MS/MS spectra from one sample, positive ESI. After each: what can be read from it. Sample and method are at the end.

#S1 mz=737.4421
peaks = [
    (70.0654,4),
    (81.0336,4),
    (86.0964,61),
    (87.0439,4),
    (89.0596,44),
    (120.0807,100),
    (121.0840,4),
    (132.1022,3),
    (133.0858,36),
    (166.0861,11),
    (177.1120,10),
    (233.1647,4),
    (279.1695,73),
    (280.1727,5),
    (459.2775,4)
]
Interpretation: By mass alone: 120.0807 C8H10N+, 89.0596 C4H9O2+, 86.0964 C5H12N+. It comes off at 2.7 min.

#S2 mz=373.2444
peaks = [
    (70.0653,8,"C4H8N+"),
    (83.0603,6,"C4H7N2+"),
    (84.0443,9,"C4H6NO+"),
    (84.0807,10,"C5H10N+"),
    (86.0964,100,"C5H12N+"),
    (87.0440,5,"C4H7O2+"),
    (89.0596,11),
    (129.0656,7,"C5H9N2O2+"),
    (129.1020,12,"C6H13N2O+"),
    (131.1177,6,"C6H15N2O+"),
    (132.1017,39,"C6H14NO2+"),
    (133.0857,6),
    (141.0655,5,"C6H9N2O2+"),
    (196.1442,21,"C10H18N3O+"),
    (197.1282,27,"C10H17N2O2+"),
    (214.1552,8,"C10H20N3O2+"),
    (215.1389,13,"C10H19N2O3+"),
    (224.1393,7,"C11H18N3O2+"),
    (225.1232,7,"C11H17N2O3+"),
    (242.1497,13,"C11H20N3O3+"),
    (243.1330,6,"C11H19N2O4+"),
    (355.2336,9,"C17H31N4O4+ (loss of H2O)")
]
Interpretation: [M+H]+ of C17H32N4O5; a weak lead is Gln-Leu-Ile, CCC(C)C(NC(=O)C(CC(C)C)NC(=O)C(N)CCC(N)=O)C(=O)O or something close to it. Class: Carboxylic acids and derivatives. Confidence 0.51. It comes off at 2.8 min.

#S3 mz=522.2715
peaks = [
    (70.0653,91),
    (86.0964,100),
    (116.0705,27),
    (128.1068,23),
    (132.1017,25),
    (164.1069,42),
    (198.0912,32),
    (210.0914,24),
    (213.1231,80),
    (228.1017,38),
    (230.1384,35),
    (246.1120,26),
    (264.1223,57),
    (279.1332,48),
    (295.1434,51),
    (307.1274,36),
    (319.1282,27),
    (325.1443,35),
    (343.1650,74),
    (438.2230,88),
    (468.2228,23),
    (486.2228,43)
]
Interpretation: By mass alone: 116.0705 C5H10NO2+, 86.0964 C5H12N+, 70.0653 C4H8N+. It comes off at 2.8 min.

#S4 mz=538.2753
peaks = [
    (70.0653,14,"C4H8N+"),
    (86.0964,18,"C5H12N+"),
    (116.0705,59,"C5H10NO2+"),
    (120.0806,28,"C8H10N+"),
    (164.1068,24,"C10H14NO+"),
    (194.1173,13,"C11H16NO2+"),
    (198.0910,24,"C13H12NO+"),
    (212.1278,46,"C11H18NO3+"),
    (228.1017,15,"C14H14NO2+"),
    (230.1386,20,"C11H20NO4+"),
    (233.1645,15,"C14H21N2O+"),
    (246.1121,12,"C14H16NO3+"),
    (264.1224,75,"C14H18NO4+"),
    (311.1743,100,"C19H23N2O2+"),
    (313.1899,19,"C19H25N2O2+"),
    (339.1701,58),
    (341.1856,22,"C20H25N2O3+"),
    (359.1963,49,"C20H27N2O4+"),
    (369.1805,17),
    (377.2070,13,"C20H29N2O5+"),
    (387.1909,12,"C21H27N2O5+"),
    (454.2331,26,"C25H32N3O5+ (loss of CH8O4)")
]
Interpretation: C26H40N3O9+; most likely C26H39N3O9 as [M+H]+. No structure assigned. Confidence 0.75. It comes off at 2.8 min.
Ranked candidates for C26H39N3O9 [M+H]+: CC(C)CC(NCC(=O)C(O)C(O)C(O)CO)C(=O)NC(Cc1ccccc1)C(=O)N1CCCC1C(=O)O (in silico) 0.10; other 0.90

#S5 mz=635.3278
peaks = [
    (70.0653,34,"C4H8N+"),
    (86.0963,11,"C5H12N+"),
    (87.0440,4),
    (89.0596,43,"C4H9O2+"),
    (116.0704,15,"C5H10NO2+"),
    (132.1017,5,"C6H14NO2+"),
    (133.0857,25),
    (164.1068,4),
    (177.1121,6,"C8H17O4+"),
    (194.1174,5,"C11H16NO2+"),
    (213.1231,100,"C10H17N2O3+"),
    (214.1265,4),
    (230.1383,15,"C11H20NO4+"),
    (311.1743,6,"C19H23N2O2+"),
    (313.1900,4),
    (341.1855,7,"C20H25N2O3+"),
    (359.1964,5,"C20H27N2O4+"),
    (369.1806,7,"C21H25N2O4+")
]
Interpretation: C31H47N4O10+; most likely C31H46N4O10 as [M+H]+. No structure assigned. Confidence 0.82. It comes off at 2.8 min.
Ranked candidates for C31H46N4O10 [M+H]+: CC(C)CC(NCC(=O)C(O)C(O)C(O)CO)C(=O)NC(Cc1ccccc1)C(=O)N1CCCC1C(=O)N1CCCC1C(=O)O (in silico) 0.11; other 0.89

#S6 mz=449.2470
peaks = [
    (70.0654,29,"C4H8N+"),
    (72.0810,19,"C4H10N+"),
    (81.0336,11,"C5H5O+"),
    (84.0808,53,"C5H10N+"),
    (86.0964,82,"C5H12N+"),
    (87.0442,10,"C4H7O2+"),
    (89.0597,74,"C4H9O2+"),
    (116.0704,13,"C5H10NO2+"),
    (120.0806,16,"C8H10N+"),
    (128.1068,14,"C7H14NO+"),
    (129.1021,100,"C6H13N2O+"),
    (133.0858,32),
    (178.1225,92,"C11H16NO+"),
    (186.1124,14,"C9H16NO3+"),
    (194.1176,23,"C11H16NO2+"),
    (271.1296,49,"C12H19N2O5+"),
    (272.1502,22,"C13H22NO5+"),
    (307.2000,11,"C17H27N2O3+"),
    (335.1963,38,"C18H27N2O4+"),
    (393.2505,13),
    (395.2179,28,"C20H31N2O6+ (loss of 3 H2O)"),
    (413.2284,24,"C20H33N2O7+ (loss of 2 H2O)")
]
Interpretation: Best ion formula, uncertain: C20H37N2O9+. A better scan would help confirm this. Confidence 0.58. It comes off at 2.8 min.

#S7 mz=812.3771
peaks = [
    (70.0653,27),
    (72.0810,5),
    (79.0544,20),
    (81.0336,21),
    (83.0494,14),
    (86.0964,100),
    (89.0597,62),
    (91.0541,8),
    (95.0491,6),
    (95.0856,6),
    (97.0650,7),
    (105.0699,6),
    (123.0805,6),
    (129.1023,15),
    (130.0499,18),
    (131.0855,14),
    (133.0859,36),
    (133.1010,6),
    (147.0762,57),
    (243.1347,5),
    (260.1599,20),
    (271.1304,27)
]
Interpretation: By mass alone: 147.0762 C5H11N2O3+, 131.0855 C10H11+, 130.0499 C5H8NO3+, 129.1023 C6H13N2O+, 123.0805 C8H11O+, 105.0699 C8H9+, 97.0650 C6H9O+, 95.0856 C7H11+, 91.0541 C7H7+, 89.0597 C4H9O2+, 86.0964 C5H12N+, 83.0494 C5H7O+, 79.0544 C6H7+, 72.0810 C4H10N+, 70.0653 C4H8N+. It comes off at 2.8 min.

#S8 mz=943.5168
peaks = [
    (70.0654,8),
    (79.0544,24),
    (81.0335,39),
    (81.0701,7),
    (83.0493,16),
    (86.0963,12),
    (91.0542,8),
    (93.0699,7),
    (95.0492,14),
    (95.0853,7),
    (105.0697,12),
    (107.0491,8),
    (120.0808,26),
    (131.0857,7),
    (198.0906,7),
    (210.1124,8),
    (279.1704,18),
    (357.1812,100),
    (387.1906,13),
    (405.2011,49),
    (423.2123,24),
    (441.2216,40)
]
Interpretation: By mass alone: 131.0857 C10H11+, 120.0808 C8H10N+, 105.0697 C8H9+, 95.0853 C7H11+, 93.0699 C7H9+, 91.0542 C7H7+, 86.0963 C5H12N+, 83.0493 C5H7O+, 81.0701 C6H9+, 79.0544 C6H7+, 70.0654 C4H8N+. It comes off at 2.9 min.

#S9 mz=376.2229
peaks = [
    (70.0653,22,"C4H8N+"),
    (72.0809,7,"C4H10N+"),
    (84.0808,4),
    (86.0964,63,"C5H12N+"),
    (88.0392,4),
    (98.0963,4,"C6H12N+"),
    (116.0705,100,"C5H10NO2+"),
    (120.0807,81,"C8H10N+"),
    (128.1068,10,"C7H14NO+"),
    (144.1018,55,"C7H14NO2+"),
    (188.0704,10,"C11H10NO2+"),
    (199.1441,4),
    (205.0970,6,"C11H13N2O2+"),
    (233.1646,44,"C14H21N2O+"),
    (261.1592,11,"C15H21N2O2+")
]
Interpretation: [M+H]+ of C20H29N3O4; a weak lead is Ile-Phe-Pro, CCC(C)C(N)C(=O)NC(Cc1ccccc1)C(=O)N1CCCC1C(=O)O or something close to it. Confidence 0.51. It comes off at 2.9 min.

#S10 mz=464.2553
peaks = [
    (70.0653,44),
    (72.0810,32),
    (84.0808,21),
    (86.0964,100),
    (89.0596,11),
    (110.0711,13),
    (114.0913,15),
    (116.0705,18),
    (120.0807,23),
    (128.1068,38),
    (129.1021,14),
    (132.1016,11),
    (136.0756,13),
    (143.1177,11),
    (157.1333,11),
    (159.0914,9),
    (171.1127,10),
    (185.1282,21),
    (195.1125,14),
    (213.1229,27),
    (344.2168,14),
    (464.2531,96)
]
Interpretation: By mass alone: 159.0914 C10H11N2+, 120.0807 C8H10N+, 116.0705 C5H10NO2+, 89.0596 C4H9O2+, 86.0964 C5H12N+, 84.0808 C5H10N+, 72.0810 C4H10N+, 70.0653 C4H8N+. It comes off at 2.9 min.

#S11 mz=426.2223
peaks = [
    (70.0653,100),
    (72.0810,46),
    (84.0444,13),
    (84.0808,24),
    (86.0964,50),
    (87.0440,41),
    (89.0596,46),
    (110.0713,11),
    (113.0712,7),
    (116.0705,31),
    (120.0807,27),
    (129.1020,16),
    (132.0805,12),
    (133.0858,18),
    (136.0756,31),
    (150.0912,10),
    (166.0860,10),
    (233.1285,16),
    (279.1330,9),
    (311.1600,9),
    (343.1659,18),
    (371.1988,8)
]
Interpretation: By mass alone: 132.0805 C9H10N+, 120.0807 C8H10N+, 116.0705 C5H10NO2+, 113.0712 C5H9N2O+, 89.0596 C4H9O2+, 87.0440 C4H7O2+, 86.0964 C5H12N+, 84.0808 C5H10N+, 84.0444 C4H6NO+, 72.0810 C4H10N+, 70.0653 C4H8N+. Candidate ion formulas, none certain: C20H32N3O7+, score 0.23. It comes off at 2.9 min.

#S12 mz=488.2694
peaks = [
    (70.0653,40),
    (72.0810,31),
    (73.0286,25,"C3H5O2+"),
    (84.0808,22),
    (86.0964,97),
    (87.0440,19,"C4H7O2+"),
    (89.0596,100,"C4H9O2+"),
    (99.0439,14,"C5H7O2+"),
    (101.0596,54,"C5H9O2+"),
    (103.0388,13,"C4H7O3+"),
    (116.0704,34),
    (129.1021,23),
    (133.0858,59),
    (145.0493,25,"C6H9O4+"),
    (145.0860,11,"C7H13O3+"),
    (164.1070,11,"C10H14NO+"),
    (177.1121,14,"C8H17O4+"),
    (200.1394,12),
    (230.1380,10,"C11H20NO4+"),
    (237.1594,11),
    (263.1752,23),
    (291.1699,12)
]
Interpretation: Best ion formula, uncertain: C20H42NO12+. A better scan would help confirm this. Confidence 0.85. It comes off at 2.9 min.

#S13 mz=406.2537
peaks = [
    (70.0653,12,"C4H8N+"),
    (84.0444,5,"C4H6NO+"),
    (84.0807,5,"C5H10N+"),
    (86.0964,100,"C5H12N+"),
    (89.0596,4,"C4H9O2+"),
    (98.0963,4,"C6H12N+"),
    (116.0703,4,"C5H10NO2+"),
    (120.0807,5,"C8H10N+"),
    (127.1227,13,"C7H15N2+"),
    (132.1017,5,"C6H14NO2+"),
    (151.1228,6,"C9H15N2+"),
    (155.1176,7,"C8H15N2O+"),
    (164.1070,12,"C10H14NO+"),
    (201.1231,8,"C9H17N2O3+"),
    (210.1121,6,"C11H16NO3+"),
    (241.1906,4,"C13H25N2O2+"),
    (245.1856,11,"C12H25N2O3+"),
    (257.1855,28,"C13H25N2O3+"),
    (269.1852,7,"C14H25N2O3+"),
    (286.2116,7,"C14H28N3O3+"),
    (323.1958,33,"C17H27N2O4+ (loss of CH9NO3)"),
    (371.2177,5,"C18H31N2O6+ (loss of H2O + NH3)")
]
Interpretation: Best ion formula, uncertain: C18H36N3O7+. Confidence 0.50. It comes off at 2.9 min.

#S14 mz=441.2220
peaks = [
    (70.0654,23,"C4H8N+"),
    (72.0810,11,"C4H10N+"),
    (84.0808,10,"C5H10N+"),
    (86.0964,63,"C5H12N+"),
    (87.0440,8,"C4H7O2+"),
    (89.0597,25,"C4H9O2+"),
    (120.0806,45,"C8H10N+"),
    (128.1069,100,"C7H14NO+"),
    (133.0857,11),
    (144.1018,33,"C7H14NO2+"),
    (145.1055,15),
    (150.0911,11,"C9H12NO+"),
    (166.0860,10,"C9H12NO2+"),
    (198.0912,15,"C13H12NO+"),
    (210.1124,13,"C11H16NO3+"),
    (246.1336,12,"C11H20NO5+"),
    (247.1368,17,"C18H17N+•"),
    (279.1695,19,"C15H23N2O3+"),
    (321.1804,26,"C17H25N2O4+"),
    (357.1808,67,"C20H25N2O4+ (loss of CH8O4)"),
    (387.1909,14,"C21H27N2O5+ (loss of 3 H2O)"),
    (405.2018,19,"C21H29N2O6+ (loss of 2 H2O)")
]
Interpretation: Best ion formula, uncertain: C21H33N2O8+. Confidence 0.56. It comes off at 2.9 min.

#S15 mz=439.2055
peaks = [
    (70.0653,13,"C4H8N+"),
    (72.0809,3),
    (84.0807,3),
    (85.0283,4,"C4H5O2+"),
    (86.0964,17,"C5H12N+"),
    (88.0392,9,"C3H6NO2+"),
    (89.0596,5,"C4H9O2+"),
    (98.0963,13,"C6H12N+"),
    (103.0389,7,"C4H7O3+"),
    (112.0756,7,"C6H10NO+"),
    (116.0704,3),
    (132.0807,3),
    (144.1018,100,"C7H14NO2+"),
    (145.1051,4),
    (166.1135,15),
    (213.1232,9,"C10H17N2O3+"),
    (228.1228,13,"C11H18NO4+"),
    (246.1332,65,"C11H20NO5+"),
    (247.1366,4),
    (291.1693,4),
    (439.2082,4,"C21H31N2O8+ precursor")
]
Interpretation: C21H31N2O8+; most likely C21H30N2O8 as [M+H]+. No structure assigned. Confidence 0.76. It comes off at 2.9 min.

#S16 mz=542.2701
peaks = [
    (70.0653,100,"C4H8N+"),
    (72.0809,29,"C4H10N+"),
    (84.0444,9,"C4H6NO+"),
    (84.0808,20,"C5H10N+"),
    (86.0599,12,"C4H8NO+"),
    (86.0964,52,"C5H12N+"),
    (87.0440,19,"C4H7O2+"),
    (89.0596,62,"C4H9O2+"),
    (103.0388,9,"C4H7O3+"),
    (110.0711,9,"C5H8N3+"),
    (114.0912,8,"C6H12NO+"),
    (116.0705,17,"C5H10NO2+"),
    (120.0807,12,"C8H10N+"),
    (129.1019,14,"C6H13N2O+"),
    (133.0859,27),
    (136.0756,19,"C8H10NO+"),
    (187.1077,13,"C8H15N2O3+"),
    (213.1229,16,"C10H17N2O3+"),
    (215.1388,33,"C10H19N2O3+"),
    (217.1175,13,"C9H17N2O4+"),
    (229.1544,38,"C11H21N2O3+"),
    (293.1421,48,"C19H19NO2+•")
]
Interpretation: C25H40N3O10+; most likely C25H39N3O10 as [M+H]+. No structure assigned. A better scan would help confirm this. Confidence 0.83. It comes off at 2.9 min.
Ranked candidates for C25H39N3O10 [M+H]+: CC(C)C(NC(=O)C(Cc1ccc(O)cc1)NC(=O)C(NC1OC(CO)C(O)C(O)C1O)C(C)C)C(=O)O (in silico) 0.12; other 0.88

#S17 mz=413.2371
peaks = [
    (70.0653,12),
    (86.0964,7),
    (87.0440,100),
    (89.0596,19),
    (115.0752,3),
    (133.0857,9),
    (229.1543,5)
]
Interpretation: By mass alone: 89.0596 C4H9O2+, 87.0440 C4H7O2+, 86.0964 C5H12N+, 70.0653 C4H8N+. It comes off at 3.0 min.

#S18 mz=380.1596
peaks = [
    (70.0653,15,"C4H8N+"),
    (72.0809,10,"C4H10N+"),
    (74.0601,4),
    (84.0808,8,"C5H10N+"),
    (85.0396,9,"C3H5N2O+"),
    (86.0964,27,"C5H12N+"),
    (89.0596,5),
    (116.0705,4),
    (120.0807,6,"C8H10N+"),
    (129.1021,4,"C6H13N2O+"),
    (136.0754,4),
    (144.0806,100,"C10H10N+"),
    (145.0843,5),
    (156.0805,9,"C11H10N+"),
    (170.0599,10,"C11H8NO+"),
    (171.0916,20,"C11H11N2+"),
    (182.0598,10,"C12H8NO+"),
    (186.1122,57,"C9H16NO3+"),
    (187.1160,11),
    (187.1434,8),
    (215.1389,5),
    (363.1331,6,"C21H19N2O4+ (loss of NH3)")
]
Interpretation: Best ion formula, uncertain: C21H22N3O4+. Confidence 0.59. It comes off at 3.0 min.

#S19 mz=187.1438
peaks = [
    (69.0701,10,"C5H9+"),
    (70.0653,3),
    (72.0809,3),
    (84.0444,4,"C4H6NO+"),
    (84.0808,46,"C5H10N+"),
    (86.0964,100,"C5H12N+"),
    (126.0549,8),
    (128.1069,23,"C7H14NO+ (loss of C2H5NO)"),
    (129.1021,32,"C6H13N2O+ (loss of C3H6O)"),
    (145.1334,6,"C7H17N2O+ (loss of C2H2O)"),
    (146.1175,11,"C7H16NO2+ (loss of C2H3N)")
]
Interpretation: C9H19N2O2+; most likely C9H18N2O2 as [M+H]+. No structure assigned. Confidence 0.78. It comes off at 3.0 min.

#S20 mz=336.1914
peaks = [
    (70.0653,9,"C4H8N+"),
    (72.0810,3),
    (75.0554,16,"C2H7N2O+"),
    (84.0808,7,"C5H10N+"),
    (86.0964,46,"C5H12N+"),
    (120.0806,51,"C8H10N+"),
    (132.1017,3),
    (143.1178,100,"C7H15N2O+"),
    (144.1216,3),
    (154.9416,4),
    (166.0861,24,"C9H12NO2+"),
    (171.1126,14,"C8H15N2O2+"),
    (172.9522,10),
    (178.0859,4),
    (190.9627,3),
    (200.9469,6),
    (218.9577,3),
    (229.0147,5),
    (247.0250,4),
    (285.0768,3),
    (303.0874,3)
]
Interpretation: [M+H]+ of C17H25N3O4; a weak lead is Gly-Leu-Phe, CC(C)CC(NC(=O)CN)C(=O)NC(Cc1ccccc1)C(=O)O or something close to it. Confidence 0.51. It comes off at 3.0 min.
Ranked candidates for C17H25N3O4 [M+H]+: Gly-Leu-Phe, CC(C)CC(NC(=O)CN)C(=O)NC(Cc1ccccc1)C(=O)O 0.29; Gly-Phe-Leu, CC(C)CC(NC(=O)C(Cc1ccccc1)NC(=O)CN)C(=O)O 0.05; Gly-Phe-Ile, CCC(C)C(NC(=O)C(Cc1ccccc1)NC(=O)CN)C(=O)O 0.05; Gly-Ile-Phe, CCC(C)C(NC(=O)CN)C(=O)NC(Cc1ccccc1)C(=O)O 0.05; other 0.56

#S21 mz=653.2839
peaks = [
    (62.0603,5,"C2H8NO+"),
    (70.0653,38,"C4H8N+"),
    (87.0440,12,"C4H7O2+"),
    (89.0596,96,"C4H9O2+"),
    (90.0628,5),
    (116.0705,16,"C5H10NO2+"),
    (131.0702,4),
    (133.0858,54),
    (134.0889,5),
    (164.0703,4,"C9H10NO2+"),
    (177.1120,11,"C8H17O4+"),
    (182.0634,8,"C9H12NOS+"),
    (212.0739,12,"C10H14NO2S+"),
    (213.1231,100,"C10H17N2O3+"),
    (214.1264,5),
    (230.0839,3),
    (248.0948,8,"C10H18NO4S+"),
    (263.1390,3),
    (359.1420,4),
    (387.1369,6,"C20H23N2O4S+"),
    (447.3462,4)
]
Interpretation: C30H45N4O10S+; most likely C30H44N4O10S as [M+H]+. No structure assigned. Confidence 0.85. It comes off at 3.0 min.
Ranked candidates for C30H44N4O10S [M+H]+: CSCCC(NCC(=O)C(O)C(O)C(O)CO)C(=O)NC(Cc1ccccc1)C(=O)N1CCCC1C(=O)N1CCCC1C(=O)O (in silico) 0.22; other 0.78

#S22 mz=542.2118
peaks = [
    (82.0288,12,"C4H4NO+"),
    (85.0396,12,"C3H5N2O+"),
    (98.0236,8,"C4H4NO2+"),
    (136.0756,9,"C8H10NO+"),
    (138.0547,15,"C7H8NO2+"),
    (144.0807,100,"C10H10N+"),
    (151.0500,11,"C7H7N2O2+"),
    (154.0498,7,"C7H8NO3+"),
    (156.0655,7,"C7H10NO3+"),
    (156.0807,13,"C11H10N+"),
    (172.0603,20,"C7H10NO4+"),
    (182.0600,7,"C12H8NO+"),
    (210.0911,21,"C14H12NO+"),
    (229.0816,9,"C9H13N2O5+"),
    (269.0915,28,"C15H13N2O3+"),
    (315.0969,32,"C16H15N2O5+"),
    (345.1075,7,"C17H17N2O6+"),
    (363.1288,10),
    (381.1290,43,"C17H21N2O8+"),
    (446.1704,6,"C25H24N3O5+ (loss of C2H8O4)"),
    (458.1707,8,"C26H24N3O5+ (loss of CH8O4)"),
    (506.1917,17,"C27H28N3O7+ (loss of 2 H2O)")
]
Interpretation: Best ion formula, uncertain: C27H32N3O9+. Confidence 0.66. It comes off at 3.0 min.

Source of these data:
Organism: Homo sapiens
Mass spectrometer: Q Exactive
Study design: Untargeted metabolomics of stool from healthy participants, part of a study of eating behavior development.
Sample metadata: material: stool; clinical group: healthy; extract: ethanol-water (9:1); method: C18 RP-UHPLC, Q Exactive, positive mode
Dataset: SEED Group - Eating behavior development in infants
Tags: Metabolomics
Accession: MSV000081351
